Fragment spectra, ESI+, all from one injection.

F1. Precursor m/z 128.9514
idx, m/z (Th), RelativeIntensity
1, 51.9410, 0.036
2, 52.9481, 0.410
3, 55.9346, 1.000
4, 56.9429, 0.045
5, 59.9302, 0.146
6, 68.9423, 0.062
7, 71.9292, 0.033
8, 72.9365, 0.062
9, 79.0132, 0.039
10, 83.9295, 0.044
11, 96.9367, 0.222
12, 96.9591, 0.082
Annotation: Reads as inorganic or metal-containing ion.

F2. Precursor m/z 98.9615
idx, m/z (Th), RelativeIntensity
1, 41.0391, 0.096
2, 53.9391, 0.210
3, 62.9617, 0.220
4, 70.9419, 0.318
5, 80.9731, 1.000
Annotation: Reads as inorganic or metal-containing ion.

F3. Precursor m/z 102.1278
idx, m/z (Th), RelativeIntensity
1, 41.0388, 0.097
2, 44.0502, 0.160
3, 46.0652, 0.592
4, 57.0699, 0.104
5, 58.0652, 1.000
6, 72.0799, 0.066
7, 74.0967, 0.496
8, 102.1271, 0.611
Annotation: Precursor loses C2H4 to 74.0967, C2H7N to 57.0699, C4H8 to 46.0652. Likely Triethylamine, CCN(CC)CC (C6H15N, [M+H]+). Class: Organonitrogen compounds.
Ranked candidates for C6H15N [M+H]+: 80% Triethylamine, CCN(CC)CC; 20% other

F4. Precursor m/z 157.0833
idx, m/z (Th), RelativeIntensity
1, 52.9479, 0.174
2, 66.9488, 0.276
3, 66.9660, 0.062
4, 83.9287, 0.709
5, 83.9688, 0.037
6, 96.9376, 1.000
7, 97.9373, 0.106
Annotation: Reads as inorganic or metal-containing ion.

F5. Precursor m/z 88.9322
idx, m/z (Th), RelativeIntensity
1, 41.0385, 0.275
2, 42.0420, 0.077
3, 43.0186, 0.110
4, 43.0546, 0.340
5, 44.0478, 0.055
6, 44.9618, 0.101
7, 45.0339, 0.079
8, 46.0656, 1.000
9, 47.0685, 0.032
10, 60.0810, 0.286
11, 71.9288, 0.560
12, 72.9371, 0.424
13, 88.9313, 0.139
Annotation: Likely iron adduct ion: FeHO2+.

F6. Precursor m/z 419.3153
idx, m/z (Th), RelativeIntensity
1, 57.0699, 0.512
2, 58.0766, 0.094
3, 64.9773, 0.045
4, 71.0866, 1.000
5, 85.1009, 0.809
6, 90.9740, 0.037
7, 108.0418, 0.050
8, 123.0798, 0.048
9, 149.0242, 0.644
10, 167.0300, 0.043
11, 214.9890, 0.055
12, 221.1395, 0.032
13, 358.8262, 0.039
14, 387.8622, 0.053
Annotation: Tentative composition C26H43O4+. This spectrum alone may not be enough to confirm it.

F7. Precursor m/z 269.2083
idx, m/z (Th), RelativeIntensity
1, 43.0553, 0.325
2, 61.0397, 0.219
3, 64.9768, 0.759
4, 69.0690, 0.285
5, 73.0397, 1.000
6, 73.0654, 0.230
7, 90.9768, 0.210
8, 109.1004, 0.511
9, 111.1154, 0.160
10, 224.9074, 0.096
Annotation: No annotation.

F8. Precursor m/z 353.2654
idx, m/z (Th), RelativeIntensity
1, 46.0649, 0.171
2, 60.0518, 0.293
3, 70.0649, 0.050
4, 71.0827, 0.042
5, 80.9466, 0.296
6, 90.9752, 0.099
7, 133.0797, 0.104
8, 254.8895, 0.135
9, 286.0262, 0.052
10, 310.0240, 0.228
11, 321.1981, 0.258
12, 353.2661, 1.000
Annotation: Small ions: 70.0649 C4H8N+, 46.0649 C2H8N+. Commonly read as 70.0649 (proline immonium), though other structures fit.

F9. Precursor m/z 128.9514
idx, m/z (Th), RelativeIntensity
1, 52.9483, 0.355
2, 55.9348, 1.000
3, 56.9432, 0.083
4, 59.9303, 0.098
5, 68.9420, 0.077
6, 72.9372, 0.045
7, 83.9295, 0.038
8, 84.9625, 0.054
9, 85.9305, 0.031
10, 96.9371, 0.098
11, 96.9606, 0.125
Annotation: Reads as inorganic or metal-containing ion.

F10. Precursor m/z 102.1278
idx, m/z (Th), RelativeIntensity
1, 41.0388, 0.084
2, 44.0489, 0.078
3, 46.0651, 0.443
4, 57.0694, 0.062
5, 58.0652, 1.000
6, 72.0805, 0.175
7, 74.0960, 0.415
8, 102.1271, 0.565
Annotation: Precursor loses C2H4 to 74.0960, C4H8 to 46.0651. Likely Triethylamine, CCN(CC)CC (C6H15N, [M+H]+). Class: Organonitrogen compounds.
Ranked candidates for C6H15N [M+H]+: 80% Triethylamine, CCN(CC)CC; 20% other

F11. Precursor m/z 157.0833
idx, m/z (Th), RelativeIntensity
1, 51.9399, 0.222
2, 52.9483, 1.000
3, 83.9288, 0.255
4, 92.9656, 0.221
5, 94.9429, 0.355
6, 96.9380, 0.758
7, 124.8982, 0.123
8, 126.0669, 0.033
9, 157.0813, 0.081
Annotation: Reads as inorganic or metal-containing ion.

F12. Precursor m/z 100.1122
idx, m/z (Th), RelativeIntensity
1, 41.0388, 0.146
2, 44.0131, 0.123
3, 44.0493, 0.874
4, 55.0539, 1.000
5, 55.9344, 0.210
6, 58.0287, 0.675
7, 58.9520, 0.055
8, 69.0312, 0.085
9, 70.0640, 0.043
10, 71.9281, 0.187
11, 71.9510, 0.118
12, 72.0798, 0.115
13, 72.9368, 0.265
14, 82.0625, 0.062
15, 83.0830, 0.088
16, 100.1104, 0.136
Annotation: Precursor loses C2H4 to 72.0798, C2H7N to 55.0539, C4H8 to 44.0493, C3H9N to 41.0388. Tentative composition C6H14N+. This spectrum alone may not be enough to confirm it.
Ranked candidates for C6H13N [M+H]+: 9% CC1CCCCN1; 5% Cyclohexylamine, NC1CCCCC1; 86% other

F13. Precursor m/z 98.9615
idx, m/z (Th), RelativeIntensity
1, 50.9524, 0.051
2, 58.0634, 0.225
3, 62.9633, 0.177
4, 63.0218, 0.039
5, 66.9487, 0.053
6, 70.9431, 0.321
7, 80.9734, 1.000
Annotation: Reads as inorganic or metal-containing ion.

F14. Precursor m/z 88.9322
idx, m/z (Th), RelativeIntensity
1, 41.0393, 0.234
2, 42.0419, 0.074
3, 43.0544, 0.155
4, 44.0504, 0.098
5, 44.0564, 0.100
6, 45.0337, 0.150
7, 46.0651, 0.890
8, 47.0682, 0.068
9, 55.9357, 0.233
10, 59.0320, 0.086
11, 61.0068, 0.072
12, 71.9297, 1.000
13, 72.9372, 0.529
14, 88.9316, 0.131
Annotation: Likely iron adduct ion: FeHO2+.

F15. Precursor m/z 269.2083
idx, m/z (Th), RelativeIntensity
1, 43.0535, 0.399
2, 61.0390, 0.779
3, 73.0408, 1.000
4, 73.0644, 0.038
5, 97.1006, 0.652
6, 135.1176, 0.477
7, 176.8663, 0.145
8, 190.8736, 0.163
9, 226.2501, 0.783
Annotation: Small ions: 43.0535 C3H7+.

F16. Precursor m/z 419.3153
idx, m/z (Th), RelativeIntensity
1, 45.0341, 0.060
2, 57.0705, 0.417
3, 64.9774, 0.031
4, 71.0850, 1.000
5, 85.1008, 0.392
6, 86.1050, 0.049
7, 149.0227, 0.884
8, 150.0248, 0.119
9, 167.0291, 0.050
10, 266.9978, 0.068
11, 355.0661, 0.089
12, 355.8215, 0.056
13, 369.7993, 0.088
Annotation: Small ions: 85.1008 C6H13+, 71.0850 C5H11+, 45.0341 C2H5O+.

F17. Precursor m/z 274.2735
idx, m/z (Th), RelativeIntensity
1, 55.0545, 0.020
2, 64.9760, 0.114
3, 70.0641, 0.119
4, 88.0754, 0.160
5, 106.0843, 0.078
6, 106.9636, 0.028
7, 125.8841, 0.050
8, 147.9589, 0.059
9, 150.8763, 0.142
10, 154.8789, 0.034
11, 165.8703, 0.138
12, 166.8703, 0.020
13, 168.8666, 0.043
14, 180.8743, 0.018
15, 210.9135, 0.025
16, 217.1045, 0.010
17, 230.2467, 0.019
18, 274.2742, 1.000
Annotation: Ion formula C16H36NO2+; adduct and structure open.

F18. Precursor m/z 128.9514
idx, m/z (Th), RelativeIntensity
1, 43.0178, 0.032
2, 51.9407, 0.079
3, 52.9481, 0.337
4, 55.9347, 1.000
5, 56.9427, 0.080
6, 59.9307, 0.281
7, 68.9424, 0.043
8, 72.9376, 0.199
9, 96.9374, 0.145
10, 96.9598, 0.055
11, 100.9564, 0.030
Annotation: Reads as inorganic or metal-containing ion.

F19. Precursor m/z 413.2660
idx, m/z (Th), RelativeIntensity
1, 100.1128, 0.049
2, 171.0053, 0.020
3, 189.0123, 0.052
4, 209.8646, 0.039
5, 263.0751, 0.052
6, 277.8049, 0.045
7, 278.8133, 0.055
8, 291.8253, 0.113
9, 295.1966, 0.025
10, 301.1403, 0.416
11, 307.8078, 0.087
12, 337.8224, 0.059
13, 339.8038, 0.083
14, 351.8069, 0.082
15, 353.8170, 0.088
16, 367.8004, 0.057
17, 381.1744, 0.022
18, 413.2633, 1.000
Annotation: [M+Na]+ of C24H38O4; a weak lead is Diisooctyl phthalate, CC(C)CCCCCOC(=O)c1ccccc1C(=O)OCCCCCC(C)C or something close to it.

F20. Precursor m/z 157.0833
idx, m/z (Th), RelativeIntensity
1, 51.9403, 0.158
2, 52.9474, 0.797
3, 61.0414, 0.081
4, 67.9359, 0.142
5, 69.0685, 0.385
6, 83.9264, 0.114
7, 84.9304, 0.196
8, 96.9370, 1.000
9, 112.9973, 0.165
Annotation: Reads as inorganic or metal-containing ion.

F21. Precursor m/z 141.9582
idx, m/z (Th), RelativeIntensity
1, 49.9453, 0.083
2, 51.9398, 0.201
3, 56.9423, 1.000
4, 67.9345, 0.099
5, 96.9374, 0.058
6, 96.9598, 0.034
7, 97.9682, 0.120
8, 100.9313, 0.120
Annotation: Reads as inorganic or metal-containing ion.

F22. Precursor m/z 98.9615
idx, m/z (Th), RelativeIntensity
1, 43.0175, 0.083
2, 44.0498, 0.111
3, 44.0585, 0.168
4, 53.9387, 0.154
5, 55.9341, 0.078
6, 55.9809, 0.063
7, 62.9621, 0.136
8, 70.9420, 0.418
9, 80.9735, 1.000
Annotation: Reads as inorganic or metal-containing ion.

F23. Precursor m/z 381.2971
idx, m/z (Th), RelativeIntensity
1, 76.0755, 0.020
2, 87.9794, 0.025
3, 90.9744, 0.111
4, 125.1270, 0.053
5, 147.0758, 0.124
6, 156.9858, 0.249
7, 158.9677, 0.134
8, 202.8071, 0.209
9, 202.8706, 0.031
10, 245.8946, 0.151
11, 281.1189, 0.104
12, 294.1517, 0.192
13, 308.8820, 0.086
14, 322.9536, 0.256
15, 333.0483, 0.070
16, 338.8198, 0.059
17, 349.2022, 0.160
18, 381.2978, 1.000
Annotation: Small ions: 147.0758 C5H11N2O3+, 76.0755 C3H10NO+.

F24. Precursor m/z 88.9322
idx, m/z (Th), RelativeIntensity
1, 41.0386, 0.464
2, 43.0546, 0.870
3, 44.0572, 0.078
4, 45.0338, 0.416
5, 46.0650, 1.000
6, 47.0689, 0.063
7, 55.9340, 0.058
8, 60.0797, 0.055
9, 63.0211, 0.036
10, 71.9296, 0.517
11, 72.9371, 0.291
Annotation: Likely iron adduct ion: FeHO2+.

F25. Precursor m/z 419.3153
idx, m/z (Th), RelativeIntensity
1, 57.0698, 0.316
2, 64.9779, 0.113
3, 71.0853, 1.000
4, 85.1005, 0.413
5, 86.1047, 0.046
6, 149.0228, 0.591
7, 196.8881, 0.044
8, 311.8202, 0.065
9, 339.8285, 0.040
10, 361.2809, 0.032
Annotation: Small ions: 85.1005 C6H13+, 71.0853 C5H11+, 57.0698 C4H9+. Ranked ion formulas (unconfirmed): C26H43O4+ 0.84. The first would be C26H42O4 as [M+H]+.

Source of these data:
Source: Homo sapiens
Acquired on: 6545 Q-TOF LC/MS
Study: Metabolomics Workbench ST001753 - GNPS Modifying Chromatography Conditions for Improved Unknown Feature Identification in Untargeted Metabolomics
